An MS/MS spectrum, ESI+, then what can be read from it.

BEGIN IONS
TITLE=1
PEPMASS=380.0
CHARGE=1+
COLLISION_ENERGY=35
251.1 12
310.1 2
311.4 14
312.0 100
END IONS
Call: Likely inorganic or metal-containing ion. A better scan would help confirm this. Retention 1228 s.

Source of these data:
Listed for the study as a whole: Allium tuberosum, Allium fistulosum x Allium tuberosum, Allium fistulosum, blank sample
Mass spectrometer: LTQ-FT (Thermo Fisher Scientific)
Sample metadata: cultivar: Kinumidori; organism: Allium tuberosum; tissue: leaf
Project: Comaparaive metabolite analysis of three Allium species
